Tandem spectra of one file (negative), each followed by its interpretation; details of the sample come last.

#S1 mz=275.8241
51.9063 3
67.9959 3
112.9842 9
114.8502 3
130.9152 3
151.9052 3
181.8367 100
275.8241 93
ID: Likely inorganic or metal-containing ion. A better scan would help confirm this. (p = 0.78). Eluted at 1835 s. Energy setting: 21.5.

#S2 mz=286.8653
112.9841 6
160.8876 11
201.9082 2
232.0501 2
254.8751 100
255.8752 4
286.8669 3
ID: Likely inorganic or metal-containing ion. A better scan would help confirm this. (p = 0.78). Eluted at 1835 s. Energy setting: 21.5.

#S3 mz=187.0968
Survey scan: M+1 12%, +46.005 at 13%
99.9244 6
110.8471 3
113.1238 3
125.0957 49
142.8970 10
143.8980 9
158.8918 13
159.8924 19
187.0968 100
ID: Likely inorganic or metal-containing ion. A better scan would help confirm this. (p = 0.78). Eluted at 1835 s. Energy setting: 21.5.

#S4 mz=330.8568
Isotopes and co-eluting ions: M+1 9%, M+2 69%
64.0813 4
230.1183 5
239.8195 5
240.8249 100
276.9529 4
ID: Likely inorganic or metal-containing ion. A better scan would help confirm this. (p = 0.78). Eluted at 1835 s. Energy setting: 21.5.

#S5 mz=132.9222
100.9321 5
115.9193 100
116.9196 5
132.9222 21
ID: Likely inorganic or metal-containing ion. A better scan would help confirm this. (p = 0.78). Eluted at 1836 s. Energy setting: 21.5.

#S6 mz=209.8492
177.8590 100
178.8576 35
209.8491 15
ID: Likely inorganic or metal-containing ion. (p = 0.80). Eluted at 1836 s. Energy setting: 21.5.

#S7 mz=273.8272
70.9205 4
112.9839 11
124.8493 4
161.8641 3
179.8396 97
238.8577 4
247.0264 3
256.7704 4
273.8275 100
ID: Likely inorganic or metal-containing ion. A better scan would help confirm this. (p = 0.78). Eluted at 1836 s. Energy setting: 21.5.

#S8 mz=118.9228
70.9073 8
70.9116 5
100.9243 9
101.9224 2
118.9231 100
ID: Likely inorganic or metal-containing ion. (p = 0.80) The spectrum may be mixed. Eluted at 1836 s. Energy setting: 21.5.

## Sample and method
Organism: Solanum lycopersicum
Acquired on: Thermo Q Exactive Plus Orbitrap
Run details: extract: isopropanol/chloroform/methanol lipid extraction; material: roots; treatment: hypoxia (48 h waterlogging); method: C30 reversed phase, negative mode; strain: Moneymaker; chromatography: Reversed phase; Thermo Accucore C30 (150 x 2.1mm,2.6um)
Title: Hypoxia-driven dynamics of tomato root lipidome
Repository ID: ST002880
